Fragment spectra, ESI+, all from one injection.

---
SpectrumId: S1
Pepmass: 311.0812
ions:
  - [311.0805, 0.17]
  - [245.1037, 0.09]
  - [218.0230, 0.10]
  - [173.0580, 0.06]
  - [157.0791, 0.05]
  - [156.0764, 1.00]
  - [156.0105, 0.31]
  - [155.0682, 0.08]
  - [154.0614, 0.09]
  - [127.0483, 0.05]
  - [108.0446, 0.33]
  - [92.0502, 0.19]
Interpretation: Likely Sulfadimethoxine, COc1cc(NS(=O)(=O)c2ccc(N)cc2)nc(OC)n1 (C12H14N4O4S, [M+H]+). Likely class: Benzene and substituted derivatives. Confidence 0.79. tR 4.4 min.
Chance of each structure for C12H14N4O4S [M+H]+: 79% Sulfadimethoxine, COc1cc(NS(=O)(=O)c2ccc(N)cc2)nc(OC)n1; 9% sulphamoprine, COc1cc(OC)nc(NS(=O)(=O)c2ccc(N)cc2)n1; 5% Sulfadoxine, COc1ncnc(NS(=O)(=O)c2ccc(N)cc2)c1OC; 7% other
Assigned peaks: 92.0502: C6H6N+; 108.0446: C6H6NO+; 154.0614: C6H8N3O2+; 156.0105: C6H6NO2S+; 156.0764: C6H10N3O2+; 218.0230: C6H8N3O4S+ loss of C6H7N; 245.1037: C12H13N4O2+ loss of H2O2S; 311.0805: C12H15N4O4S+ precursor

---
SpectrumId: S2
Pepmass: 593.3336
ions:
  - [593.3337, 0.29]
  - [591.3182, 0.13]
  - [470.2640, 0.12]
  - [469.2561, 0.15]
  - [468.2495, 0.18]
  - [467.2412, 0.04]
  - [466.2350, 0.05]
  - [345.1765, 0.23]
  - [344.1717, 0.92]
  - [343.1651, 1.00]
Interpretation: Likely formula C33H44N4O6 ([M+H]+, ion C33H45N4O6+). Likely class: Tetrapyrroles and derivatives. Confidence 0.88. tR 4.6 min.
Chance of each structure for C33H44N4O6 [M+H]+: 12% CCC1=C(C)C(=O)NC1CC1=NC(=Cc2[nH]c(CC3NC(=O)C(CC)C3C)c(C)c2CCC(=O)O)C(CCC(=O)O)=C1C (in silico); 4% CCC=C(C)C(Cc1[nH]c(C=C2N=C(CC3NC(=O)C(C)=C3CC)C(C)=C2CCC(=O)O)c(CCC(=O)O)c1C)NC=O; 84% other
Assigned peaks: 343.1651: C19H23N2O4+; 344.1717: C19H24N2O4+•; 467.2412: C28H35O6+; 468.2495: C26H34N3O5+; 470.2640: C26H36N3O5+; 593.3337: C33H45N4O6+ precursor

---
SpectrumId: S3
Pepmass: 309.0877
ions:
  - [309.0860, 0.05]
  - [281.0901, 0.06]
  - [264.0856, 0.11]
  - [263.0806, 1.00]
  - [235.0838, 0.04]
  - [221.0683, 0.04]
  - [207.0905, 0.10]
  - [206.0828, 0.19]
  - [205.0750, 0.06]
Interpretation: Likely Flazin, O=C(O)c1cc2c([nH]c3ccccc32)c(-c2ccc(CO)o2)n1 (C17H12N2O4, [M+H]+). Likely class: Harmala alkaloids. Confidence 0.81. tR 4.6 min.
Chance of each structure for C17H12N2O4 [M+H]+: 81% Flazin, O=C(O)c1cc2c([nH]c3ccccc32)c(-c2ccc(CO)o2)n1; 19% other
Assigned peaks: 205.0750: C14H9N2+; 206.0828: C14H10N2+•; 207.0905: C14H11N2+; 263.0806: C16H11N2O2+ loss of CH2O2; 309.0860: C17H13N2O4+ precursor

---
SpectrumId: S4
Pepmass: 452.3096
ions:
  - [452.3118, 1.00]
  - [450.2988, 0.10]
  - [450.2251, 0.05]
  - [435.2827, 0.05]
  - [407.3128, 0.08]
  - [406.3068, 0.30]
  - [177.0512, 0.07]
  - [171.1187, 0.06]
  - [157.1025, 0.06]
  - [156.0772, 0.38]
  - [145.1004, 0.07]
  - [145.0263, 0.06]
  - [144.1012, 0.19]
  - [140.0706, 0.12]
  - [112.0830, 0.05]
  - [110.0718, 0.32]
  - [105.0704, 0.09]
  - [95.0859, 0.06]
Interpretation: Likely formula C24H41N3O5 ([M+H]+, ion C24H42N3O5+). This scan alone may not settle the call. Confidence 0.75. tR 4.7 min.
Chance of each structure for C24H41N3O5 [M+H]+: 9% O=C(O)CCCCCCCCCCCCCCCCC(=O)NC(Cc1cnc[nH]1)C(=O)O (in silico); 5% O=C(CCCCCCCC1OC1CCCCCCCCO)NC(Cc1cnc[nH]1)C(=O)O (in silico); 86% other
Assigned peaks: 95.0859: C7H11+; 105.0704: C8H9+; 110.0718: C5H8N3+; 140.0706: C7H10NO2+; 144.1012: C7H14NO2+; 145.1004: C11H13+; 156.0772: C6H10N3O2+; 177.0512: C5H9N2O5+; 406.3068: C23H40N3O3+ loss of CH2O2; 435.2827: C24H39N2O5+ loss of NH3; 452.3118: C24H42N3O5+ precursor

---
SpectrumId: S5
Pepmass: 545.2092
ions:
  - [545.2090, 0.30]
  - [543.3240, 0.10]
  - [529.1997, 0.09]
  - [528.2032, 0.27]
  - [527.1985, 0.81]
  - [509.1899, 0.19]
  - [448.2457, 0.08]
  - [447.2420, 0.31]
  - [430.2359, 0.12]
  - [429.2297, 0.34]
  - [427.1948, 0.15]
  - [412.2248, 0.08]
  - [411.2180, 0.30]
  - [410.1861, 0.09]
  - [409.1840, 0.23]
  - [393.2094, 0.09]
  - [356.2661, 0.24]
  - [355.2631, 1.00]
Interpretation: Losses from the precursor: H2O to 527.1985, 2 H2O to 509.1899. Ranked ion formulas (unconfirmed): C23H37N4O7S2+ 0.11. tR 5.0 min.

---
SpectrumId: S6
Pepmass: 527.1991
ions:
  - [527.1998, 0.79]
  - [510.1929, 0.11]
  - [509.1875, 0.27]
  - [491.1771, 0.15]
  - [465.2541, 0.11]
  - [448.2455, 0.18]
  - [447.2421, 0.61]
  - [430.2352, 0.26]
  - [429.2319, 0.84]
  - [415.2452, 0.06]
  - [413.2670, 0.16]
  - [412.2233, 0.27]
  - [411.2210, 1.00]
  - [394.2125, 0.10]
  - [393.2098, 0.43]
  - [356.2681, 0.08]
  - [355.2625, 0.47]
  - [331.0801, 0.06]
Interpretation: Losses from the precursor: H2O to 509.1875, 2 H2O to 491.1771, SO3 to 447.2421. tR 5.0 min.

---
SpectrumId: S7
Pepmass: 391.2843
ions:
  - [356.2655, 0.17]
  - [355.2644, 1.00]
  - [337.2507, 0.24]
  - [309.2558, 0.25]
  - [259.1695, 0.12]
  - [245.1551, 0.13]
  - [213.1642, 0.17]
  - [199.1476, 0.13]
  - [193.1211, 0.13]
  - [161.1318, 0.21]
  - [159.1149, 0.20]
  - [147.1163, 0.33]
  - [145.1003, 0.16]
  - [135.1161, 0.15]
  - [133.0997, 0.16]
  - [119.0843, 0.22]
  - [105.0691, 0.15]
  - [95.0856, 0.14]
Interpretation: Likely formula C24H38O4 ([M+H]+, ion C24H39O4+). Likely class: Steroids and steroid derivatives. Confidence 0.78. tR 5.0 min.
Chance of each structure for C24H38O4 [M+H]+: 15% 3alpha,12beta-Dihydroxy-5beta-chol-9(11)-en-24-oic Acid, CC(CCC(=O)O)C1CCC2C3CCC4CC(O)CCC4(C)C3=CC(O)C12C; 8% 3beta-Hydroxy-11-oxo-5beta-cholan-24-oic Acid, CC(CCC(=O)O)C1CCC2C3CCC4CC(O)CCC4(C)C3C(=O)CC12C; 6% 3alpha,7beta-Dihydroxy-5beta-chol-22-en-24-oic Acid, CC(C=CC(=O)O)C1CCC2C3C(O)CC4CC(O)CCC4(C)C3CCC12C; 5% 7beta-Hydroxy-12-oxo-5beta-cholan-24-oic Acid, CC(CCC(=O)O)C1CCC2C3C(O)CC4CCCCC4(C)C3CC(=O)C12C; 4% 3beta,6beta-Dihydroxychol-4-en-24-oic Acid, CC(CCC(=O)O)C1CCC2C3CC(O)C4=CC(O)CCC4(C)C3CCC12C; 62% other
Assigned peaks: 95.0856: C7H11+; 105.0691: C8H9+; 135.1161: C10H15+; 145.1003: C11H13+; 147.1163: C11H15+; 161.1318: C12H17+; 193.1211: C12H17O2+; 199.1476: C15H19+; 213.1642: C16H21+; 259.1695: C17H23O2+; 309.2558: C23H33+ loss of CH6O4; 337.2507: C24H33O+ loss of 3 H2O; 355.2644: C24H35O2+ loss of 2 H2O

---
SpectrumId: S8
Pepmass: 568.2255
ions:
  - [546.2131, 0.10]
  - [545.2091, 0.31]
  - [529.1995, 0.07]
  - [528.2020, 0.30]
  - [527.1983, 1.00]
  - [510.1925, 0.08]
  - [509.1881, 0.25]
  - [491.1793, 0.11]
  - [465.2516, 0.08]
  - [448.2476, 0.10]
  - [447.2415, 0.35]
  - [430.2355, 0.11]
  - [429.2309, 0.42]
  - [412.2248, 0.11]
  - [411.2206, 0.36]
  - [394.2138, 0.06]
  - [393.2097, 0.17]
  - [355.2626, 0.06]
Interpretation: Ranked ion formulas (unconfirmed): C31H33F3N3O2S+ 0.38. tR 5.0 min.

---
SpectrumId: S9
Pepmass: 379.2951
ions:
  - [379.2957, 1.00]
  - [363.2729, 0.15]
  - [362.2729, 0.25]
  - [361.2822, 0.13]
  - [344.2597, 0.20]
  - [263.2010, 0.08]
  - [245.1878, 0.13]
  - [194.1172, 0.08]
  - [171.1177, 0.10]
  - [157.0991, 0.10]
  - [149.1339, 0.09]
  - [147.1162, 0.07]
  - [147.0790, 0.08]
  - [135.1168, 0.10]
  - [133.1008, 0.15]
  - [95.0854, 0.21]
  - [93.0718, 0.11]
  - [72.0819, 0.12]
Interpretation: Ion formula probably C22H39N2O3+. tR 5.1 min.

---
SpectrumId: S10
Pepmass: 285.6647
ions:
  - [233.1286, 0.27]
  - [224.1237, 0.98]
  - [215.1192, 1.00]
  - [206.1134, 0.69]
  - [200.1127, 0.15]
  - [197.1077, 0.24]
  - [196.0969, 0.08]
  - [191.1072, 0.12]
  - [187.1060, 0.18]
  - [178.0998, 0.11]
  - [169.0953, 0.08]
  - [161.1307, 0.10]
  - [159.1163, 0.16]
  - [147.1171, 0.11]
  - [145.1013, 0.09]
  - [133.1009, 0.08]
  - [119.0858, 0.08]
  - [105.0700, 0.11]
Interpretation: Unassigned. tR 5.2 min.

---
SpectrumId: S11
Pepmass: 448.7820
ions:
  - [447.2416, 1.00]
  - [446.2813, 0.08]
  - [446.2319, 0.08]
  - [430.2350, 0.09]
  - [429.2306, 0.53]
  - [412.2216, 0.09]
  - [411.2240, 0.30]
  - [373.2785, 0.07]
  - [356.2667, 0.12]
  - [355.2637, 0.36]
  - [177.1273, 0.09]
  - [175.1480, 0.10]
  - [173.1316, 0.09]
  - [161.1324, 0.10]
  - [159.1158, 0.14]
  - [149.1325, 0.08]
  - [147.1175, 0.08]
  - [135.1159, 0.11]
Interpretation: By mass alone: 173.1316 C13H17+, 161.1324 C12H17+, 159.1158 C12H15+, 149.1325 C11H17+, 135.1159 C10H15+. tR 5.3 min.

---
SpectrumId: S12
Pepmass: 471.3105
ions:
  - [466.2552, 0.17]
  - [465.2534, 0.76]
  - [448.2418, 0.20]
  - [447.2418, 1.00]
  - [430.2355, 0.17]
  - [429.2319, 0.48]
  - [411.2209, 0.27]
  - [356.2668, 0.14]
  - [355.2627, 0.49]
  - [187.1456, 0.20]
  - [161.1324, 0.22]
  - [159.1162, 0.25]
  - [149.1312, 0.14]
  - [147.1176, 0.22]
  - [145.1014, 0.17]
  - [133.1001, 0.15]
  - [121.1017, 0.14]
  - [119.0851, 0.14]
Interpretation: By mass alone: 161.1324 C12H17+, 159.1162 C12H15+, 145.1014 C11H13+, 121.1017 C9H13+, 119.0851 C9H11+. tR 5.3 min.

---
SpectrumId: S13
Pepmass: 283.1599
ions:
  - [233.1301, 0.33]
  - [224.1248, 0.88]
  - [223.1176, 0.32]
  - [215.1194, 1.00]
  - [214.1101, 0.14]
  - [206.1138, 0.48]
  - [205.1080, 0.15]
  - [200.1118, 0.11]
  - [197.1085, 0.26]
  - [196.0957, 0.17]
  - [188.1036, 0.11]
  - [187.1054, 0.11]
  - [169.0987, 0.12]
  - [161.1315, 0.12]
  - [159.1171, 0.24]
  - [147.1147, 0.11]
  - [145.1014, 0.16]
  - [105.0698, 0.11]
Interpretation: Unknown. tR 5.3 min.

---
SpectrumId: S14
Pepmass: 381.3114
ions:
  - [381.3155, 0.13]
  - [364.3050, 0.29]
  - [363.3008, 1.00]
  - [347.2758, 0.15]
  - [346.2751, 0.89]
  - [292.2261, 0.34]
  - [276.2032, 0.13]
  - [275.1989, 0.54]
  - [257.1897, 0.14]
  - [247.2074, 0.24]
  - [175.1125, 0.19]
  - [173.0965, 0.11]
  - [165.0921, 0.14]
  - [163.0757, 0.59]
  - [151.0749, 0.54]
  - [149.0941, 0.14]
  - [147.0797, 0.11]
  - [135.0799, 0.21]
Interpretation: Ion formula probably C22H41N2O3+. Confidence 0.55. tR 5.5 min.
Assigned peaks: 135.0799: C9H11O+; 147.0797: C10H11O+; 151.0749: C9H11O2+; 163.0757: C10H11O2+; 173.0965: C12H13O+; 175.1125: C12H15O+; 292.2261: C18H30NO2+ loss of C4H11NO; 346.2751: C22H36NO2+ loss of H2O + NH3; 363.3008: C22H39N2O2+ loss of H2O

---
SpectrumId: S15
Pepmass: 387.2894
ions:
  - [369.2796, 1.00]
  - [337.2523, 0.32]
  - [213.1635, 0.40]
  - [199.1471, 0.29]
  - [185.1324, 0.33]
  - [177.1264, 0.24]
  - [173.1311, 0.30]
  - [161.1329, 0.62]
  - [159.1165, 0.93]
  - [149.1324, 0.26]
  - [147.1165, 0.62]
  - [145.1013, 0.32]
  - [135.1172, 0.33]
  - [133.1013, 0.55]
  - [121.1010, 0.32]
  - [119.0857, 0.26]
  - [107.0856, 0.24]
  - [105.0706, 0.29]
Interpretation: Likely COC(=O)CCC(C)C1CCC2C3C(O)C(O)C4CC(O)CCC4(C)C3CCC12C or a close isomer (C25H42O5, [M+H-2H2O]+). Confidence 0.83. tR 5.9 min.
Chance of each structure: 23% COC(=O)CCC(C)C1CCC2C3C(O)C(O)C4CC(O)CCC4(C)C3CCC12C as [M+H-2H2O]+; 8% COC(=O)CCC(C)C1CCC2C3C(O)CC4(O)CC(O)CCC4(C)C3CCC12C as [M+H-2H2O]+; 4% COC(=O)CCC(C)C1CCC2C3CC(=O)C4CC(O)CCC4(C)C3CCC12C as [M+H-H2O]+; 65% other
Assigned peaks: 105.0706: C8H9+; 107.0856: C8H11+; 119.0857: C9H11+; 121.1010: C9H13+; 133.1013: C10H13+; 135.1172: C10H15+; 145.1013: C11H13+; 147.1165: C11H15+; 149.1324: C11H17+; 159.1165: C12H15+; 161.1329: C12H17+; 177.1264: C12H17O+; 185.1324: C14H17+; 199.1471: C15H19+; 213.1635: C16H21+; 337.2523: C24H33O+ loss of CH6O2; 369.2796: C25H37O2+ loss of H2O

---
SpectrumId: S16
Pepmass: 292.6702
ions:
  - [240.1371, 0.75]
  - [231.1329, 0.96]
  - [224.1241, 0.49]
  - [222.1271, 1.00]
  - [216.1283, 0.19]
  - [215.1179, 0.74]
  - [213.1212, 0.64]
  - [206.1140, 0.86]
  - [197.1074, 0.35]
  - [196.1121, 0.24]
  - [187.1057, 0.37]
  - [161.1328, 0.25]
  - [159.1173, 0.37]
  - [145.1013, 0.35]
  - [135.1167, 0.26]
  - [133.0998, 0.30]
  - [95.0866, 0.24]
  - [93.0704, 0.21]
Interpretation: Not annotated. tR 6.0 min.

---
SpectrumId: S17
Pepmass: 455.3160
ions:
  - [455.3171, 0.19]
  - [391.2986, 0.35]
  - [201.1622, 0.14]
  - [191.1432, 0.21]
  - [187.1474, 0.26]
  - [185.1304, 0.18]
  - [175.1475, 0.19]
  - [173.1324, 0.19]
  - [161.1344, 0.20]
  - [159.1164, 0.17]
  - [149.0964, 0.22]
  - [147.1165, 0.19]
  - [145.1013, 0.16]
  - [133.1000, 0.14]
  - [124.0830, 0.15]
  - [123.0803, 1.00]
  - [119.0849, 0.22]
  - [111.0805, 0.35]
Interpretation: Likely formula C29H42O4 ([M+H]+, ion C29H43O4+). Confidence 0.73. tR 6.6 min.
Assigned peaks: 111.0805: C7H11O+; 119.0849: C9H11+; 123.0803: C8H11O+; 145.1013: C11H13+; 147.1165: C11H15+; 149.0964: C10H13O+; 159.1164: C12H15+; 173.1324: C13H17+; 175.1475: C13H19+; 187.1474: C14H19+; 191.1432: C13H19O+; 391.2986: C28H39O+ loss of CH2O2 + H2O; 455.3171: C29H43O4+ precursor

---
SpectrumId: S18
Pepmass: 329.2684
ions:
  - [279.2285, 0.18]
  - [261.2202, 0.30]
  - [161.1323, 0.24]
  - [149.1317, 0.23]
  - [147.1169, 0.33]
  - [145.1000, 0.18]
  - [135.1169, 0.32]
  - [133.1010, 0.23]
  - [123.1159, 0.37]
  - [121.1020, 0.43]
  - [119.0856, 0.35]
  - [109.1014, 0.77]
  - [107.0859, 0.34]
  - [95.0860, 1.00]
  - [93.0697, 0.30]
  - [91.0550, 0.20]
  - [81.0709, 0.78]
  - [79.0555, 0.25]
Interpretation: Tentatively the lipid FA 18:1;O2 methyl ester (C19H36O4, [M+H]+). Confidence 0.60. tR 6.8 min.
Assigned peaks: 91.0550: C7H7+; 93.0697: C7H9+; 95.0860: C7H11+; 107.0859: C8H11+; 109.1014: C8H13+; 119.0856: C9H11+; 121.1020: C9H13+; 123.1159: C9H15+; 133.1010: C10H13+; 135.1169: C10H15+; 145.1000: C11H13+; 147.1169: C11H15+; 149.1317: C11H17+; 161.1323: C12H17+; 261.2202: C18H29O+ loss of CH8O3

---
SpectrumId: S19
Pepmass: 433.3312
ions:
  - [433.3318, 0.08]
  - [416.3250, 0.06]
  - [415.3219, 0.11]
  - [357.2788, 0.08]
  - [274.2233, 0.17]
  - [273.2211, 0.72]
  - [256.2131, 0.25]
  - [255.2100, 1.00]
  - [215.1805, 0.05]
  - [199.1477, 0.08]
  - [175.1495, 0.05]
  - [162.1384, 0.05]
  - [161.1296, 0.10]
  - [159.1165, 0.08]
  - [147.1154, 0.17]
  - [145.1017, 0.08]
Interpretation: Tentatively Barbourgenin, CC1C2C(CC3C4CCC5CC(O)CCC5(C)C4CCC32C)OC12CCC(CO)CO2 or a related isomer (C27H44O4, [M+H]+). Confidence 0.50. tR 7.4 min.
Assigned peaks: 145.1017: C11H13+; 159.1165: C12H15+; 199.1477: C15H19+; 255.2100: C19H27+; 273.2211: C19H29O+; 357.2788: C24H37O2+ loss of C3H8O2; 415.3219: C27H43O3+ loss of H2O; 433.3318: C27H45O4+ precursor

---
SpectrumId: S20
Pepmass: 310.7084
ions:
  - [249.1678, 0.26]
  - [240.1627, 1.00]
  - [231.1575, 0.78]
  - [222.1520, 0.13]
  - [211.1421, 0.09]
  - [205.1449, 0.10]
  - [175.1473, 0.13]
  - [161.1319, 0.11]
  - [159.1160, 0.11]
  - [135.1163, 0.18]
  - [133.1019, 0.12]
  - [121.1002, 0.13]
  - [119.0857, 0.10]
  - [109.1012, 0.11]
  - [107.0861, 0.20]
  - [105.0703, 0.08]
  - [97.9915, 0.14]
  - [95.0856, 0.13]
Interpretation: By mass alone: 109.1012 C8H13+, 107.0861 C8H11+, 105.0703 C8H9+, 95.0856 C7H11+. tR 7.6 min.

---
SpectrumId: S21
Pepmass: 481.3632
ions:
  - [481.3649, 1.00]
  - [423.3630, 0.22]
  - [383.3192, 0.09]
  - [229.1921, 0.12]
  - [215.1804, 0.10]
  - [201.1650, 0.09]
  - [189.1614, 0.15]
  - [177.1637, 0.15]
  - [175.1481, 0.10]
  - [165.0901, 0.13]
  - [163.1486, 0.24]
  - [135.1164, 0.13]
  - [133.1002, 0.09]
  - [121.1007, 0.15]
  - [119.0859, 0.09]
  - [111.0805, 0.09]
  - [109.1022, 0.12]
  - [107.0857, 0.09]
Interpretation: Likely formula C30H50O3 ([M+Na]+, ion C30H50NaO3+). Confidence 0.85. tR 7.6 min.
Assigned peaks: 107.0857: C8H11+; 111.0805: C7H11O+; 119.0859: C9H11+; 121.1007: C9H13+; 133.1002: C10H13+; 135.1164: C10H15+; 163.1486: C12H19+; 165.0901: C10H13O2+; 175.1481: C13H19+; 177.1637: C13H21+; 423.3630: C30H47O+ loss of H3NaO2; 481.3649: C30H50NaO3+ precursor

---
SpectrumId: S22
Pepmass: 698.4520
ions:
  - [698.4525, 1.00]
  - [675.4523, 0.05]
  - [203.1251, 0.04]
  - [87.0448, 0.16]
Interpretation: Likely siloxane background ion. This scan alone may not settle the call. Confidence 0.93. tR 9.7 min.

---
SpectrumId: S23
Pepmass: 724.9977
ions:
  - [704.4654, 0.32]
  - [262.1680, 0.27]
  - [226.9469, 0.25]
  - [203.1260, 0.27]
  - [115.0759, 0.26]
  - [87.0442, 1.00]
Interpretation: By mass alone: 115.0759 C6H11O2+, 87.0442 C4H7O2+. tR 9.9 min.

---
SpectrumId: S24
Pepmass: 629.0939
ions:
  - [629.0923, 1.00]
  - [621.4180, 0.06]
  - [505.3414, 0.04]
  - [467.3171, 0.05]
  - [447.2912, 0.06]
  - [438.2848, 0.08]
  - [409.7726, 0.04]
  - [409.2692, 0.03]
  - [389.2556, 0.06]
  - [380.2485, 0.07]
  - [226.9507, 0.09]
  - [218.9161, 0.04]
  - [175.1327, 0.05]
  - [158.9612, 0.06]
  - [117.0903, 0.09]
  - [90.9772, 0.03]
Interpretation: Likely inorganic or metal-containing ion. This scan alone may not settle the call. Confidence 0.77. tR 10.9 min.

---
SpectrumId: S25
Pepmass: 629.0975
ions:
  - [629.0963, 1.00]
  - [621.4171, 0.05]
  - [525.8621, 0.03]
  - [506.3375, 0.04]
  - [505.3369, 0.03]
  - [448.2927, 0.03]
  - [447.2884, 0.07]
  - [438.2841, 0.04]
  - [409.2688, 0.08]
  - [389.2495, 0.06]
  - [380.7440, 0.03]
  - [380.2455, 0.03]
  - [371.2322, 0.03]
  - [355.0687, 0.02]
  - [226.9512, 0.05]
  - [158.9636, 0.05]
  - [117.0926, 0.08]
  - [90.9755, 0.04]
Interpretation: Likely inorganic or metal-containing ion. This scan alone may not settle the call. Confidence 0.78. tR 10.9 min.

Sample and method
Organism: Mus musculus
Instrument: maXis
Preparation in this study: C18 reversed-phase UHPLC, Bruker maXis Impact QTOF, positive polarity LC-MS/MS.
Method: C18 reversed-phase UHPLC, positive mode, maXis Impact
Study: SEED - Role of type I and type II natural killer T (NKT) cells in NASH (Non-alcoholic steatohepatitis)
